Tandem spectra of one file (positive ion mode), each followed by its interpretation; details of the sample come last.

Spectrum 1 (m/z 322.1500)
strong (>30%): 187.0605 [C8H11O5+] 145.0498 [C6H9O4+] 143.0706 117.0550 [C5H9O3+] 101.0604 [C5H9O2+] 73.0658 [C4H9O+]
medium (5-30%): 287.1125 [C13H19O7+ (H2O + NH3 lost)] 287.0765 219.0660 [C12H11O4+] 190.9865 173.0452 [C7H9O5+] 172.9759 134.9790 129.0551 [C6H9O3+] 99.0449 [C5H7O2+] 84.9605 81.0344 [C5H5O+] 79.0221
Annotation: C13H24NO8+; most likely C13H20O8 as [M+NH4]+. No structure assigned. Eluted at 2.3 min.

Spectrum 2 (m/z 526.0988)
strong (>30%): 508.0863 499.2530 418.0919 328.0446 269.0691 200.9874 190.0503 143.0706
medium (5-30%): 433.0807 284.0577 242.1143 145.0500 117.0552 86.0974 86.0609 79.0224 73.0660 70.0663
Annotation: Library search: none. Formula: undetermined. Small ions: 117.0552 C5H9O3+, 86.0974 C5H12N+, 86.0609 C4H8NO+. Commonly read as 86.0974 (leucine or isoleucine immonium), though other structures fit. Eluted at 2.3 min.

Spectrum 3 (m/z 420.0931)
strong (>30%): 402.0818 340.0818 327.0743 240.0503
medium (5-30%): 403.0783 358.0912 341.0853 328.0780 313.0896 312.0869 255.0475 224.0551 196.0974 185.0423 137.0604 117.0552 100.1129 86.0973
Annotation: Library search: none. Formula: undetermined. Small ions: 117.0552 C5H9O3+, 100.1129 C6H14N+, 86.0973 C5H12N+. Eluted at 2.3 min.

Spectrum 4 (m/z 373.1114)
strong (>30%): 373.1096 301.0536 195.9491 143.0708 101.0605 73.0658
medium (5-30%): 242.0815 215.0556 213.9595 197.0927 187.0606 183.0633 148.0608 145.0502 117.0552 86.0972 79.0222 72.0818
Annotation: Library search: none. Formula: undetermined. Small ions: 145.0502 C6H9O4+, 117.0552 C5H9O3+, 101.0605 C5H9O2+, 86.0972 C5H12N+. Commonly read as 86.0972 (leucine or isoleucine immonium), though other structures fit. Eluted at 2.3 min.

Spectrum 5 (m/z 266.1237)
strong (>30%): 143.0707
medium (5-30%): 215.0555 205.9656 204.9652 187.0605 [C8H11O5+ (C2H9NO2 lost)] 183.0632 173.0446 [C7H9O5+ (C3H11NO2 lost)] 166.0479 164.0707 [C9H10NO2+] 145.0498 [C6H9O4+] 144.0740 114.0554 [C5H8NO2+] 101.0604 [C5H9O2+] 73.0658 [C4H9O+] 72.0818 [C4H10N+] 61.0117
weak (<5%): 142.9508 105.0376
Annotation: Tentative composition C10H20NO7+. Another ion of the same compound would help confirm this. Eluted at 2.3 min.

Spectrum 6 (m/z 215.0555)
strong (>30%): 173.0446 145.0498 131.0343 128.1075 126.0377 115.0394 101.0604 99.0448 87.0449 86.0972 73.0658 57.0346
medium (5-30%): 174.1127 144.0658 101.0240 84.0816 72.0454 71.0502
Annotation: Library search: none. Formula: undetermined. Neutral losses: C2H2O to 173.0446. Small ions: 115.0394 C5H7O3+, 101.0604 C5H9O2+, 101.0240 C4H5O3+, 99.0448 C5H7O2+, 87.0449 C4H7O2+. Eluted at 2.3 min.

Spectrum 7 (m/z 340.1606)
strong (>30%): 143.0707
medium (5-30%): 287.0765 261.1235 199.0625 189.0765 [C8H13O5+] 187.0606 [C8H11O5+] 173.0447 [C7H9O5+] 145.0499 [C6H9O4+] 144.0740 127.0396 [C6H7O3+] 117.0551 [C5H9O3+] 115.0758 [C6H11O2+] 101.0603 [C5H9O2+] 99.0449 [C5H7O2+] 81.0344 [C5H5O+] 79.0222 73.0658 [C4H9O+]
weak (<5%): 57.0346 [C3H5O+]
Annotation: Tentative composition C13H26NO9+. Another ion of the same compound would help confirm this. Eluted at 2.3 min.

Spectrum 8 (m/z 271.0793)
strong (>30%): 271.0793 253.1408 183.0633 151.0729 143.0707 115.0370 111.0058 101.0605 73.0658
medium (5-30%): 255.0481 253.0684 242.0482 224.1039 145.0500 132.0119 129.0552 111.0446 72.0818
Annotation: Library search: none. Formula: undetermined. Small ions: 129.0552 C6H9O3+, 111.0446 C6H7O2+, 101.0605 C5H9O2+. Eluted at 2.3 min.

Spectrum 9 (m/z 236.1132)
strong (>30%): 201.0761 [C9H13O5+ (H2O + NH3 lost)] 145.0499 [C6H9O4+ (C3H9NO2 lost)] 120.0812 113.0602 [C6H9O2+] 73.0658 [C4H9O+]
medium (5-30%): 207.1133 202.0797 158.0603 137.0602 [C8H9O2+ (CH9NO4 lost)] 131.0706 [C6H11O3+] 118.0326 114.0918 101.0604 [C5H9O2+] 101.0241 [C4H5O3+] 99.0448 [C5H7O2+] 85.0657 [C5H9O+] 79.0222 71.0502 [C4H7O+]
Annotation: Tentative composition C9H18NO6+. Eluted at 2.3 min.

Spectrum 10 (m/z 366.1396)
strong (>30%): 242.0812 145.0498 [C6H9O4+] 143.0707 130.1595 [C8H20N+] 114.0554 [C5H8NO2+]
medium (5-30%): 301.1189 243.0849 215.0555 [C9H11O6+] 191.0591 [C10H9NO3+•] 187.0605 [C8H11O5+] 173.0459 [C7H9O5+] 161.0122 150.9512 117.0550 [C5H9O3+] 101.0604 [C5H9O2+] 79.0221 73.0658 [C4H9O+] 72.0454 [C3H6NO+]
Annotation: Tentative composition C14H24NO10+. Another ion of the same compound would help confirm this. Eluted at 2.4 min.

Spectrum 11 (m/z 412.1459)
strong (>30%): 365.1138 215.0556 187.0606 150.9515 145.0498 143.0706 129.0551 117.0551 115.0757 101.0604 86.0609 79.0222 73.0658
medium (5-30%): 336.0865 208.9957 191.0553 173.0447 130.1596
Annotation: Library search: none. Formula: undetermined. Small ions: 130.1596 C8H20N+, 129.0551 C6H9O3+, 117.0551 C5H9O3+, 115.0757 C6H11O2+, 101.0604 C5H9O2+, 86.0609 C4H8NO+. Eluted at 2.4 min.

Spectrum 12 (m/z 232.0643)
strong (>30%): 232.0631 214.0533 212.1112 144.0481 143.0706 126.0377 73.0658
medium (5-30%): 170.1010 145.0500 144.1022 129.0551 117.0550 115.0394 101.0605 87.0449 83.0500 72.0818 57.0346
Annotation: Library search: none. Formula: undetermined. Small ions: 144.1022 C7H14NO2+, 129.0551 C6H9O3+, 117.0550 C5H9O3+, 115.0394 C5H7O3+, 101.0605 C5H9O2+, 87.0449 C4H7O2+, 83.0500 C5H7O+. Eluted at 2.4 min.

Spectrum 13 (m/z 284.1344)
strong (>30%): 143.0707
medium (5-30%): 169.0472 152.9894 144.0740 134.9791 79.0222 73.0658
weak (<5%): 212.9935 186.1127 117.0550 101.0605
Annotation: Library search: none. Ranked ion formulas (unconfirmed): C10H22NO8+ (score 0.18, explains 42%). Eluted at 2.4 min.

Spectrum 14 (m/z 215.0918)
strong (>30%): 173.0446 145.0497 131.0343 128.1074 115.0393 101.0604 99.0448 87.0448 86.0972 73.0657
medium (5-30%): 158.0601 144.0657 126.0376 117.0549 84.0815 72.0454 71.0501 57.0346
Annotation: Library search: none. Formula: undetermined. Neutral losses: C3H6 to 173.0446. Small ions: 144.0657 C6H10NO3+, 117.0549 C5H9O3+, 115.0393 C5H7O3+, 101.0604 C5H9O2+, 99.0448 C5H7O2+, 87.0448 C4H7O2+, 84.0815 C5H10N+, 73.0657 C4H9O+, 72.0454 C3H6NO+. Commonly read as 84.0815 (lysine or pipecolate immonium), though other structures fit. Eluted at 2.4 min.

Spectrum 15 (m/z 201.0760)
strong (>30%): 101.0603 [C5H9O2+] 101.0240 [C4H5O3+] 86.0608 73.0658 [C4H9O+]
medium (5-30%): 201.0760 [precursor] 156.1020 128.0710 114.0918 113.0601 [C6H9O2+ (C3H4O3 lost)] 102.0636 85.0656 [C5H9O+] 73.0294 [C3H5O2+] 71.0501 [C4H7O+] 69.0709 [C5H9+]
weak (<5%): 129.0551 [C6H9O3+ (C3H4O2 lost)] 102.0273 87.0812 [C5H11O+] 74.0691
Annotation: Tentative composition C9H13O5+. This scan alone may not settle the call. Eluted at 2.4 min.

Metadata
Organism: Fusarium fujikuroi
Mass spectrometer: Q Exactive
Material: culture extract
Treatment: conditioned medium of R. solanacearum GMI1000 (ralsolamycin producer)
Medium: high-nitrogen ICI medium (60 mM NH4NO3)
Project: Fusarium
Keywords: Co-Culture 10% ICI 100% ICI
Accession: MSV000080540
